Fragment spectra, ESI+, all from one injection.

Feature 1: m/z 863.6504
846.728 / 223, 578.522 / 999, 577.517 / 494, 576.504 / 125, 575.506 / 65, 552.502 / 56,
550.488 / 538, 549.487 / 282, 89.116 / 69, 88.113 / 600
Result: Best ion formula, uncertain: C53H92KO6+. Retention time: 9.9 min.
Peak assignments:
  549.487 C35H65O4+
  550.488 C37H67K+•
  575.506 C37H67O4+
  576.504 C39H69K+•
  577.517 C37H69O4+
  578.522 C39H71K+•

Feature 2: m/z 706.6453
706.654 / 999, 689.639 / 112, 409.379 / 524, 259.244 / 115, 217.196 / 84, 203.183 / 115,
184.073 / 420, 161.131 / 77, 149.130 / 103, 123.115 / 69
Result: No formula scored well. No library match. Retention time: 10.0 min.

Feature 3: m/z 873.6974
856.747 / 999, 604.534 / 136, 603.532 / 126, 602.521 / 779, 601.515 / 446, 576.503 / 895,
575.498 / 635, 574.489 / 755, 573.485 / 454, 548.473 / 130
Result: Composition C55H94NaO6+; not identified further. Class: Glycerolipids. This ion alone may not settle the call. Retention time: 10.0 min.
Peak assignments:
  575.498 C35H68NaO4+

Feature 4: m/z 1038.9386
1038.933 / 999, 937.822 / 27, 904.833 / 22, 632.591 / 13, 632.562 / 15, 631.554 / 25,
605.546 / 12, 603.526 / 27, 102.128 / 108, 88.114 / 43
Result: Fragments with one fitting formula: 102.128 C6H16N+. No formula scored well. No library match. Retention time: 10.8 min.

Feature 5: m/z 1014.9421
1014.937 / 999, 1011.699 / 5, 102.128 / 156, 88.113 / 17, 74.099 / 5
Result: Best ion formula, uncertain: C65H124NO6+. Retention time: 10.9 min.

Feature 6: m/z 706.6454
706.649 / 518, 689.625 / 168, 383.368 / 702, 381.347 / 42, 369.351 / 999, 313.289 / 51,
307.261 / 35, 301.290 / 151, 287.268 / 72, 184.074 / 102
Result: A weak lead: CE 21:3, C48H80O2, [M+NH4]+. Retention time: 10.9 min.
Peak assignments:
  301.290 C22H37+
  313.289 C23H37+
  369.351 C27H45+
  383.368 C28H47+
  689.625 C48H81O2+ (loss of NH3)
  706.649 precursor

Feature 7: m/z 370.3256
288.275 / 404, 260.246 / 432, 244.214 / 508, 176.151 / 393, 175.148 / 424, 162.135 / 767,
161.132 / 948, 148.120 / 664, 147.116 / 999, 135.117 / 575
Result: Fragments with one fitting formula: 161.132 C12H17+, 147.116 C11H15+, 135.117 C10H15+. No formula scored well. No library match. Retention time: 10.9 min.

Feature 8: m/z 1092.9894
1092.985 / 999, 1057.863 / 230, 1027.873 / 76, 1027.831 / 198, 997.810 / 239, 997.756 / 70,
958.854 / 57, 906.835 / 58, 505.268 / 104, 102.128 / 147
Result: Best ion formula, uncertain: C71H130NO6+. Retention time: 11.0 min.

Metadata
Organism or sample type: Homo sapiens
Run details: treatment: BSA-oleate; material: HuH-7_Lok liver cell line cells; strain: HuH-7_Lok; dose: 200 µM oleate for 24 h; medium: delipidated serum DMEM; genotype: vector control
Dataset: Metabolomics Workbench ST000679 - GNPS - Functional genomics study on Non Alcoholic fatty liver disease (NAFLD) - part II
Keywords: Metabolomics Workbench, ST000679, MS analysis
